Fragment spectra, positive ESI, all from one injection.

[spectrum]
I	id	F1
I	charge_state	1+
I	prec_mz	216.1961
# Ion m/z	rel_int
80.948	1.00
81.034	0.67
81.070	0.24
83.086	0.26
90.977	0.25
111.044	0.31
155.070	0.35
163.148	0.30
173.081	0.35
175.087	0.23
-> C12H26NO2+; most likely C12H22O2 as [M+NH4]+. No structure assigned. RT 205 s.

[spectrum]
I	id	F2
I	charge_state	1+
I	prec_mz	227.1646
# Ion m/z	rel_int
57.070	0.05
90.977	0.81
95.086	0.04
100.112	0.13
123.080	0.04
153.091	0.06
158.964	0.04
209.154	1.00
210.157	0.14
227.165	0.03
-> C13H23O3+; most likely C13H22O3 as [M+H]+. No structure assigned. Some main peaks are unassigned, so the spectrum may be mixed. RT 214 s.

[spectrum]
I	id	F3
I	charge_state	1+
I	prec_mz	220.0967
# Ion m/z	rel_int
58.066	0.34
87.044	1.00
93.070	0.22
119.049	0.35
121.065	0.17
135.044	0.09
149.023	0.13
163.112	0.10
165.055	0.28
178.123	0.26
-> Best ion formula, uncertain: C12H14NO3+. The call may need more than this one scan. RT 215 s.
Fragment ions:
58.066: C3H8N+ loss of C9H6O3
87.044: C4H7O2+ loss of C8H7NO
93.070: C7H9+ loss of C5H5NO3
119.049: C8H7O+ loss of C4H7NO2
121.065: C8H9O+ loss of C4H5NO2
135.044: C8H7O2+ loss of C4H7NO
149.023: C8H5O3+ loss of C4H9N
165.055: C9H9O3+ loss of C3H5N

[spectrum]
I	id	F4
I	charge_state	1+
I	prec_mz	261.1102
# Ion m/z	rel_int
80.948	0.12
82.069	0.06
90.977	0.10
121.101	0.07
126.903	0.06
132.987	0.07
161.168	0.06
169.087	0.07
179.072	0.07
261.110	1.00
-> Ion formula C13H18NaO4+; adduct and structure open. This ion alone may not settle the call. RT 217 s.

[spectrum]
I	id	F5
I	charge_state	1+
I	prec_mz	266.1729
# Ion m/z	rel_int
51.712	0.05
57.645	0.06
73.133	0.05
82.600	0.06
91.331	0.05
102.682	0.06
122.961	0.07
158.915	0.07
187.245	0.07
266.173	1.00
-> Ion formula C13H25NNaO3+; adduct and structure open. This ion alone may not settle the call. RT 218 s.

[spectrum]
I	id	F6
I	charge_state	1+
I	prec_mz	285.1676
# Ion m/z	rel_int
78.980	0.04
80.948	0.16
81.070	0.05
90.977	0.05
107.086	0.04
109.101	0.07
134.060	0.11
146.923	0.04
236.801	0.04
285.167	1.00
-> Small ions: 109.101 C8H13+, 107.086 C8H11+, 81.070 C6H9+. No formula scored well. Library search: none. RT 219 s.

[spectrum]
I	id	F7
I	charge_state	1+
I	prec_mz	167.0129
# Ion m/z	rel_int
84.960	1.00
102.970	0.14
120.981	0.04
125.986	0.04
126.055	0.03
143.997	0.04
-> Reads as inorganic or metal-containing ion. RT 227 s.

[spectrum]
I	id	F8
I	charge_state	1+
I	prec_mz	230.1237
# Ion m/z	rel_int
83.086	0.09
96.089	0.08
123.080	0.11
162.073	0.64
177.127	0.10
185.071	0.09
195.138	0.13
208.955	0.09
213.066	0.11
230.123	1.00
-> No formula scored well. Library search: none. RT 229 s.

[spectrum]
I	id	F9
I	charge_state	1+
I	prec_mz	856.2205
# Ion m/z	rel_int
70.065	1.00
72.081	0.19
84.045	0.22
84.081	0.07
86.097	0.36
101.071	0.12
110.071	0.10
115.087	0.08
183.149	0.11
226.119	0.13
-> Small ions: 115.087 C5H11N2O+, 110.071 C5H8N3+, 101.071 C4H9N2O+, 86.097 C5H12N+, 84.081 C5H10N+, 84.045 C4H6NO+, 72.081 C4H10N+, 70.065 C4H8N+. Often a marker: 86.097 (leucine or isoleucine immonium), 84.045 (glutamate or glutamine fragment), 70.065 (proline immonium); isomers are possible. No formula scored well. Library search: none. RT 237 s.

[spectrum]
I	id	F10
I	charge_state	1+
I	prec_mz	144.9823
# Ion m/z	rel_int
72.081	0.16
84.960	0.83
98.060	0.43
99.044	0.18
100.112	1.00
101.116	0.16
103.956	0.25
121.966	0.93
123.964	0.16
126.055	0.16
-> Reads as inorganic or metal-containing ion. This scan alone may not settle the call. RT 237 s.

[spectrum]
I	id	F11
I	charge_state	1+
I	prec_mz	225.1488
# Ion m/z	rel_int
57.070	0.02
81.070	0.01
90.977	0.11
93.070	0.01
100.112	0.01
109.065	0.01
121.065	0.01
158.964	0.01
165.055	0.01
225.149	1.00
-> C13H21O3+; most likely C13H20O3 as [M+H]+. No structure assigned. RT 242 s.

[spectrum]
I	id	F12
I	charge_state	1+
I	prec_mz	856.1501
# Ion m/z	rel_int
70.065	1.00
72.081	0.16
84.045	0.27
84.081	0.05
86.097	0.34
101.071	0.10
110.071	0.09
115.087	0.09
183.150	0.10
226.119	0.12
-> Small ions: 115.087 C5H11N2O+, 110.071 C5H8N3+, 101.071 C4H9N2O+, 86.097 C5H12N+, 84.045 C4H6NO+, 72.081 C4H10N+, 70.065 C4H8N+. Often a marker: 86.097 (leucine or isoleucine immonium), 84.045 (glutamate or glutamine fragment), 70.065 (proline immonium); isomers are possible. No formula scored well. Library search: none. RT 243 s.

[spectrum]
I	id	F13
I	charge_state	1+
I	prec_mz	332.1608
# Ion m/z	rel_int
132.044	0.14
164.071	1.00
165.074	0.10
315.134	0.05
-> [M+NH4]+ of C17H18N2O4, probably COC(=O)Nc1ccc(Cc2ccc(NC(=O)OC)cc2)cc1. Likely class: Benzene and substituted derivatives. RT 249 s.
Fragment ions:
132.044: C8H6NO+
164.071: C9H10NO2+ (piece *Cc1ccc(NC(=O)OC)cc1)
315.134: C17H19N2O4+ loss of NH3
Possible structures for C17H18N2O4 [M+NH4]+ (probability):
COC(=O)Nc1ccc(Cc2ccc(NC(=O)OC)cc2)cc1 0.80
other 0.20

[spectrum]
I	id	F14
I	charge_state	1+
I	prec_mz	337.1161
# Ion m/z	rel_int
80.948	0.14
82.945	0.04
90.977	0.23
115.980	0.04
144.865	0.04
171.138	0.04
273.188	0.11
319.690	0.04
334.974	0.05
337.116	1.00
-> Ion formula C17H18N2NaO4+; adduct and structure open. This ion alone may not settle the call. RT 250 s.

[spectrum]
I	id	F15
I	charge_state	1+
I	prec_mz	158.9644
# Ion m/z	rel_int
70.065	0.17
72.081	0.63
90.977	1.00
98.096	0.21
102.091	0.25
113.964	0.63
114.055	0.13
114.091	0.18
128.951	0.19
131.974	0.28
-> Reads as inorganic or metal-containing ion. This scan alone may not settle the call. RT 250 s.

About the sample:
Sample origin: Homo sapiens
MS platform: Q Exactive
Study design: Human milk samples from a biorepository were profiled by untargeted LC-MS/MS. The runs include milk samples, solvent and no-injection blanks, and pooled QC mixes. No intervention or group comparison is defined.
Material: human milk
Keywords: Human milk, Breastmilk
MassIVE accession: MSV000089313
